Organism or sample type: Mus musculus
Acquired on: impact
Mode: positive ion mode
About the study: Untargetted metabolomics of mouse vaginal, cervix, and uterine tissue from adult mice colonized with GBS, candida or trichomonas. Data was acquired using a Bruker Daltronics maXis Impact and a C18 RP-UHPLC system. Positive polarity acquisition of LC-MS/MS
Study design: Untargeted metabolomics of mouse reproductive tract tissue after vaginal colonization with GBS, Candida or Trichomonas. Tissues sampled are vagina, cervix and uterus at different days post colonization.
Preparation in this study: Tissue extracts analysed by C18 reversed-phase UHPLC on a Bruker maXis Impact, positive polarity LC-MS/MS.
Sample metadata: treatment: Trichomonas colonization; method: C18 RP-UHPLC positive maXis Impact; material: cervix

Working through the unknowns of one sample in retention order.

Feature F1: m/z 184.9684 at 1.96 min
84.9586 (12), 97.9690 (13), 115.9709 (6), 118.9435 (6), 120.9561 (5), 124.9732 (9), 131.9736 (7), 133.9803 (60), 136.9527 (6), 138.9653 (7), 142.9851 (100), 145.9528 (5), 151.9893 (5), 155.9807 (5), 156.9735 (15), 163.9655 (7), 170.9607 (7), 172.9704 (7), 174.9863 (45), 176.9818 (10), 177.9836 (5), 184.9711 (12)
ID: Reads as inorganic or metal-containing ion. Estimated probability 0.80.

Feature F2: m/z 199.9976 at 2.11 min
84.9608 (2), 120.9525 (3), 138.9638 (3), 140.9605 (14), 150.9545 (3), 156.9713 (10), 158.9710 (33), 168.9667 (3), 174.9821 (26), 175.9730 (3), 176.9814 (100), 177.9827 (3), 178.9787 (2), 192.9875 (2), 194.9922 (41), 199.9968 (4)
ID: Reads as inorganic or metal-containing ion. Estimated probability 0.80.

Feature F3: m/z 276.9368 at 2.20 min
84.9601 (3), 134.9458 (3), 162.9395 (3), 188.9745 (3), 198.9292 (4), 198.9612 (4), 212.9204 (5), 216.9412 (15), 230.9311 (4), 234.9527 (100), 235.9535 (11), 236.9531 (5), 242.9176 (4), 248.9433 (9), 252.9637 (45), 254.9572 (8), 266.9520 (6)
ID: Reads as inorganic or metal-containing ion. Estimated probability 0.80.

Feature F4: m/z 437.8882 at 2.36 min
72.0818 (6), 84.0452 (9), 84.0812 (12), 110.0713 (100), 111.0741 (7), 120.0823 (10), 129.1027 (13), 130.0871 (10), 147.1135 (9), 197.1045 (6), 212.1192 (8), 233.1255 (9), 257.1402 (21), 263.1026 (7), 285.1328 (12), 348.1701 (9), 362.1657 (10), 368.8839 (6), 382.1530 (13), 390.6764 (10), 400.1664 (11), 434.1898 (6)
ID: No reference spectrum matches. No confident formula. By mass alone: 120.0823 C8H10N+, 84.0812 C5H10N+, 84.0452 C4H6NO+, 72.0818 C4H10N+.

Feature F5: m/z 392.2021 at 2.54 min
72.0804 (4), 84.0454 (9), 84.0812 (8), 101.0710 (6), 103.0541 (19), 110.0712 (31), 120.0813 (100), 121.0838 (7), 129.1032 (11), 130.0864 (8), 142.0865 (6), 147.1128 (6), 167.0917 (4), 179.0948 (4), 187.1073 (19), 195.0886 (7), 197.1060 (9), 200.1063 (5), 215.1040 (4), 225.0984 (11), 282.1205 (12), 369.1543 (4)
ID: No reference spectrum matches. No confident formula. By mass alone: 147.1128 C6H15N2O2+, 120.0813 C8H10N+, 101.0710 C4H9N2O+, 84.0812 C5H10N+, 84.0454 C4H6NO+. Possible markers: 120.0813 (phenylalanine immonium).

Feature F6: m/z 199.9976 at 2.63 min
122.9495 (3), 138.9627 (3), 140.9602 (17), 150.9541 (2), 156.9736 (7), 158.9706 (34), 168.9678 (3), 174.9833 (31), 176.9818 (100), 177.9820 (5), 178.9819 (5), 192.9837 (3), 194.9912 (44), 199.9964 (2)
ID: Reads as inorganic or metal-containing ion. Estimated probability 0.80.

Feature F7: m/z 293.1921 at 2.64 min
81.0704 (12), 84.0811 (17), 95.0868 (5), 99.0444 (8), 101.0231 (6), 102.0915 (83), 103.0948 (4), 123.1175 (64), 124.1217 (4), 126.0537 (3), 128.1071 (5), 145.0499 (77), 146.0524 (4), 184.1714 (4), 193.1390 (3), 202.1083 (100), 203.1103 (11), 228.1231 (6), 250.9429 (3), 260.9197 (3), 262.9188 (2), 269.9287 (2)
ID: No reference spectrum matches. No confident formula. By mass alone: 123.1175 C9H15+, 84.0811 C5H10N+, 81.0704 C6H9+. Possible markers: 84.0811 (lysine or pipecolate immonium).

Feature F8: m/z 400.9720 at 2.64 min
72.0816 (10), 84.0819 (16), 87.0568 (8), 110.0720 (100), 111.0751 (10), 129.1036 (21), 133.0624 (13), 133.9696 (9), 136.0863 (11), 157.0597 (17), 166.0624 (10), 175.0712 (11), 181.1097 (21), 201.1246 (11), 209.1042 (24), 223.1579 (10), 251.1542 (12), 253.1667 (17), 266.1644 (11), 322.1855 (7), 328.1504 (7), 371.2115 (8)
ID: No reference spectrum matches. No confident formula. By mass alone: 87.0568 C3H7N2O+, 84.0819 C5H10N+, 72.0816 C4H10N+. Possible markers: 84.0819 (lysine or pipecolate immonium).

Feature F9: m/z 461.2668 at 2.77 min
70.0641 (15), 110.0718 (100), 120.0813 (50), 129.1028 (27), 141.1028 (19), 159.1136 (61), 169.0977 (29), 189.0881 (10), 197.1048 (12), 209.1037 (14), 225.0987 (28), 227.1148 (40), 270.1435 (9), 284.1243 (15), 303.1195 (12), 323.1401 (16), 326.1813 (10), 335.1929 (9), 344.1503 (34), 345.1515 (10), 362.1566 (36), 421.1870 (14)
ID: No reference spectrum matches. Formula candidates: C25H37N2O6+, score 0.29. By mass alone: 120.0813 C8H10N+, 70.0641 C4H8N+. Possible markers: 120.0813 (phenylalanine immonium).

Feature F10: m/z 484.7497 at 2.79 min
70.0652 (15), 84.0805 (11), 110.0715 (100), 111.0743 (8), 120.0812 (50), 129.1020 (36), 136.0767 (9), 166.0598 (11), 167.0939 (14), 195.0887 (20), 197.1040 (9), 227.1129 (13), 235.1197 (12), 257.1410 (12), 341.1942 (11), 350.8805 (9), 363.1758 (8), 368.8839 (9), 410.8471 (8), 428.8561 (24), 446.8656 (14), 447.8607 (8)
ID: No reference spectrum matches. No confident formula. By mass alone: 120.0812 C8H10N+, 84.0805 C5H10N+, 70.0652 C4H8N+. Possible markers: 120.0812 (phenylalanine immonium), 70.0652 (proline immonium).

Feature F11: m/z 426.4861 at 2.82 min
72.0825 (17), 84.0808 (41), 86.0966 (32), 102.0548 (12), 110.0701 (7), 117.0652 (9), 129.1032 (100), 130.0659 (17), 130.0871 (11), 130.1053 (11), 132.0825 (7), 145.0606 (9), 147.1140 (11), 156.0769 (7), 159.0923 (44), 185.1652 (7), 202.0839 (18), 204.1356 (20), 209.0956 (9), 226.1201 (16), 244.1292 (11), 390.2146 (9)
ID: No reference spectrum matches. No confident formula. By mass alone: 145.0606 C5H9N2O3+, 132.0825 C9H10N+, 130.0659 C9H8N+, 117.0652 C4H9N2O2+, 102.0548 C4H8NO2+, 86.0966 C5H12N+, 84.0808 C5H10N+, 72.0825 C4H10N+. Possible markers: 130.0659 (indole methylene), 86.0966 (leucine or isoleucine immonium), 84.0808 (lysine or pipecolate immonium).

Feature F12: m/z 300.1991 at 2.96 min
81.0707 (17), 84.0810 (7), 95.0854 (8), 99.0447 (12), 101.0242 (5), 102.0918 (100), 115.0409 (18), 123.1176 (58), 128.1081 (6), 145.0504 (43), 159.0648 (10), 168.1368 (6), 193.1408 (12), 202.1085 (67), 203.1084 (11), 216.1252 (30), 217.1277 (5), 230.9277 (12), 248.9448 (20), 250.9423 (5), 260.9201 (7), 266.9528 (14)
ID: Reads as magnesium adduct ion (MgC12H31NO4Na+). Estimated probability 0.56.

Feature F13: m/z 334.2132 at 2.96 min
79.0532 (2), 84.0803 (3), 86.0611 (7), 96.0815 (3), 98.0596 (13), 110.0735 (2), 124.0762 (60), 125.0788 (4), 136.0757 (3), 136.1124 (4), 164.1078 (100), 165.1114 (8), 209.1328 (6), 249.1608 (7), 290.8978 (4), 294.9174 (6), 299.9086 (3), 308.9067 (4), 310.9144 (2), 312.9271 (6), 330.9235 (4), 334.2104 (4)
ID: Likely formula C18H27N3O3 ([M+H]+, ion C18H28N3O3+). This scan alone may not settle the call. Estimated probability 0.85.
Assigned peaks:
  334.2104 = precursor
  249.1608 = C14H21N2O2+ loss of C4H7NO
  209.1328 = C16H17+ loss of C2H11N3O3
  164.1078 = C10H14NO+ loss of C8H14N2O2
  136.1124 = C9H14N+ loss of C9H14N2O3
  124.0762 = C7H10NO+
  98.0596 = C5H8NO+
  86.0611 = C4H8NO+

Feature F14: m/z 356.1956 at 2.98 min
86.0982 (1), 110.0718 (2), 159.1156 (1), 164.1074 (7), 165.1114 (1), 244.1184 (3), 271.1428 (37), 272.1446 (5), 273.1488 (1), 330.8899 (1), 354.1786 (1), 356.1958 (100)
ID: Likely formula C18H27N3O3 ([M+Na]+, ion C18H27N3NaO3+). This ion alone may not settle the call. Estimated probability 0.81.
Assigned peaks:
  356.1958 = precursor
  271.1428 = C14H20N2NaO2+ loss of C4H7NO
  164.1074 = C10H14NO+ loss of C8H13N2NaO2
  110.0718 = C5H8N3+

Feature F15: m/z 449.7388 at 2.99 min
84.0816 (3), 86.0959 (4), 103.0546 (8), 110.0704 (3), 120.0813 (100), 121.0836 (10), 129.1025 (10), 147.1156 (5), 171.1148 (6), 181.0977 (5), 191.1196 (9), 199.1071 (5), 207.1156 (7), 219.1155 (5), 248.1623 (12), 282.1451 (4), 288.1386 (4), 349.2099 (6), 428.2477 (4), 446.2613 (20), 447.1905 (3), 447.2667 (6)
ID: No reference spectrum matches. No confident formula. By mass alone: 120.0813 C8H10N+, 103.0546 C8H7+. Possible markers: 120.0813 (phenylalanine immonium).

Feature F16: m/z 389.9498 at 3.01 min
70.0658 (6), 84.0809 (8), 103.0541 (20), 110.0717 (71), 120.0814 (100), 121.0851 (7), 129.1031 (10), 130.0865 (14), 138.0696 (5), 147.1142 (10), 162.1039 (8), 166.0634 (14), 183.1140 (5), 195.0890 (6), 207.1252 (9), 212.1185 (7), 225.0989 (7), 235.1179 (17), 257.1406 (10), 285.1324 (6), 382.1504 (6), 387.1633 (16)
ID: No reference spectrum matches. No confident formula. By mass alone: 120.0814 C8H10N+, 84.0809 C5H10N+, 70.0658 C4H8N+. Possible markers: 120.0814 (phenylalanine immonium).

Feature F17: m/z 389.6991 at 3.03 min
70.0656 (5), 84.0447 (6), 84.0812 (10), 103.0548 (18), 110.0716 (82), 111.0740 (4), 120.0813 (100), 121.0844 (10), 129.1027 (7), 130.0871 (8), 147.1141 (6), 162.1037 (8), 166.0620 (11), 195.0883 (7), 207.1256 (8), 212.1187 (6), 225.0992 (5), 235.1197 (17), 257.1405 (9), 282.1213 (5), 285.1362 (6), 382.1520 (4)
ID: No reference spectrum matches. No confident formula. By mass alone: 120.0813 C8H10N+, 103.0548 C8H7+, 84.0812 C5H10N+, 84.0447 C4H6NO+, 70.0656 C4H8N+. Possible markers: 120.0813 (phenylalanine immonium).

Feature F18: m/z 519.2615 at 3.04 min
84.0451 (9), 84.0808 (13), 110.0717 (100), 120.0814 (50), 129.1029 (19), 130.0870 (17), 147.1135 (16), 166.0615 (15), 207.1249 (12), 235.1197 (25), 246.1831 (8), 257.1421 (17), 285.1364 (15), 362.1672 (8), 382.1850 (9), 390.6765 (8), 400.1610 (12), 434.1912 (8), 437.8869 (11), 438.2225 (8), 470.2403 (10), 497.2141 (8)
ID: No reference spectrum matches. No confident formula. By mass alone: 120.0814 C8H10N+, 84.0808 C5H10N+, 84.0451 C4H6NO+. Possible markers: 120.0814 (phenylalanine immonium).

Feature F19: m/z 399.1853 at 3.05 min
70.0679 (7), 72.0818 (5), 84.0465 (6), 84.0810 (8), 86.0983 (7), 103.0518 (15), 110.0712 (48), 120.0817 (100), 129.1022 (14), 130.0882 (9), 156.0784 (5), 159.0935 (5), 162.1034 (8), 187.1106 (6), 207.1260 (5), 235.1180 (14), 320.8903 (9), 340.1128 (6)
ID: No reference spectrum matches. Formula candidates: C21H27N4O2S+, score 0.23. By mass alone: 130.0882 C6H12NO2+, 120.0817 C8H10N+, 86.0983 C5H12N+, 84.0810 C5H10N+, 72.0818 C4H10N+. Possible markers: 120.0817 (phenylalanine immonium).

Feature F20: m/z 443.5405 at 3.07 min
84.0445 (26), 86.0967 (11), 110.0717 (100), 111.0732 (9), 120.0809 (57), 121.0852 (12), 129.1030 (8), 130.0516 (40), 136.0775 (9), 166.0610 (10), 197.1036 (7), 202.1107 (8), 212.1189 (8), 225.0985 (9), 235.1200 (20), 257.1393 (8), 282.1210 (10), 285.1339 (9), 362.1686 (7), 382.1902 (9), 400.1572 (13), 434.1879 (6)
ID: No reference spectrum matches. No confident formula. By mass alone: 86.0967 C5H12N+.

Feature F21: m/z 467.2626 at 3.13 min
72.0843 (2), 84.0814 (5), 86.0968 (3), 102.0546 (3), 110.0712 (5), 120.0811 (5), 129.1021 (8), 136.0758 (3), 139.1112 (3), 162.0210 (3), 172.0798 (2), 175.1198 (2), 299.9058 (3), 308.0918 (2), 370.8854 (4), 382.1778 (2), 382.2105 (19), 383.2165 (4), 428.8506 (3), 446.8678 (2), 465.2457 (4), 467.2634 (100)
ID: Ion formula probably C24H36N4NaO4+. This scan alone may not settle the call. Estimated probability 0.72.
Candidates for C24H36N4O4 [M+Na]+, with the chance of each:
  CC(C)NC(=O)N1CCC(CC(=O)O)C(CCN2CC3CC(C2)c2cccc(=O)n2C3)C1 0.09
  CCCNC(=O)N(C)CC1Oc2ncc(C3=CCCC3)cc2C(=O)N(C(C)CO)CC1C 0.04
  something else 0.87
Assigned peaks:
  467.2634 = precursor
  382.2105 = C20H29N3NaO3+ loss of C4H7NO
  308.0918 = C16H15NNaO4+ loss of C8H21N3
  136.0758 = C8H10NO+
  129.1021 = C6H13N2O+
  120.0811 = C8H10N+
  110.0712 = C5H8N3+
  102.0546 = C4H8NO2+
  86.0968 = C5H12N+
  84.0814 = C5H10N+

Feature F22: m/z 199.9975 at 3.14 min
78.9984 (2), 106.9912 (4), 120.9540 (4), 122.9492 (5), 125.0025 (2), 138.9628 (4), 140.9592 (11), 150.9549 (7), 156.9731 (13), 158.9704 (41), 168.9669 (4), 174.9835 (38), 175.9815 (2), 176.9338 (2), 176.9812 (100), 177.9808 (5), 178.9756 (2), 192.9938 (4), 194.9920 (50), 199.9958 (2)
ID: Reads as inorganic or metal-containing ion. Estimated probability 0.80.
